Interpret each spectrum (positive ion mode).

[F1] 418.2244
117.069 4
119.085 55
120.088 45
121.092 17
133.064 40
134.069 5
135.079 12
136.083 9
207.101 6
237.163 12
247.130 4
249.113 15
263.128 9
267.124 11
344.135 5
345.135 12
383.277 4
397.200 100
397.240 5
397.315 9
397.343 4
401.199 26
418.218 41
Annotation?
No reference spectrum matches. Formula: undetermined. Precursor loses NH3 to 401.199. Small ions: 119.085 C9H11+. RT 54 s.

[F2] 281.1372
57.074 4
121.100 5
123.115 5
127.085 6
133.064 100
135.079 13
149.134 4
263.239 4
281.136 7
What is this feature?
C15H21O5+; most likely C15H20O5 as [M+H]+. No structure assigned. (p = 0.74). RT 57 s.
Fragment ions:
133.064 = C9H9O+
281.136 = precursor

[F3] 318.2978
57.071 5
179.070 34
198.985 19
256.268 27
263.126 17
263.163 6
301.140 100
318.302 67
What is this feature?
Best ion formula, uncertain: C18H40NO3+. This scan alone may not settle the call. Much of the strong signal is not assigned to this ion. RT 71 s.

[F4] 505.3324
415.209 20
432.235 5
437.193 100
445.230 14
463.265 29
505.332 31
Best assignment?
Best ion formula, uncertain: C24H50NaO9+. Another ion of the same compound would help confirm this. Much of the strong signal is not assigned to this ion. RT 32 s.

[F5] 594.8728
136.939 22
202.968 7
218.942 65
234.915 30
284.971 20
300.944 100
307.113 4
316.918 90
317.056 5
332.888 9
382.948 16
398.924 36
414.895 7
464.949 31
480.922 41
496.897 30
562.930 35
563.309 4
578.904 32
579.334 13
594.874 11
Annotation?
Reads as inorganic or metal-containing ion. (p = 0.80). RT 28 s.

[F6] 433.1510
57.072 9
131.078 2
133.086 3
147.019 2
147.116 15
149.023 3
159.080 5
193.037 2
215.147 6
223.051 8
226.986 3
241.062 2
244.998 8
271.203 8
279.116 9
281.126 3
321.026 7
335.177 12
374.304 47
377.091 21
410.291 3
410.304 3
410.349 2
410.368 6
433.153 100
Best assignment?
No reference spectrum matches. Formula: undetermined. Precursor loses C4H8 to 377.091, H3PO4 to 335.177. RT 124 s.

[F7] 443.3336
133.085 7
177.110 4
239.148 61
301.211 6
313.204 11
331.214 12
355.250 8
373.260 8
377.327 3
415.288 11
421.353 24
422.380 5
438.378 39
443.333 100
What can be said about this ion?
Best ion formula, uncertain: C23H48NaO6+. This scan alone may not settle the call. RT 136 s.

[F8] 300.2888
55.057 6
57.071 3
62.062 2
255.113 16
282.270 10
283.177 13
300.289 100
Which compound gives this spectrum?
Best ion formula, uncertain: C18H38NO2+. RT 145 s.

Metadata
Organism: Homo sapiens
Study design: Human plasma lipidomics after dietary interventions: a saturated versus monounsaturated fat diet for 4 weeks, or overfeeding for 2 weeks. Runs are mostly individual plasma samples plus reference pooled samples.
Sample: material: plasma
Title: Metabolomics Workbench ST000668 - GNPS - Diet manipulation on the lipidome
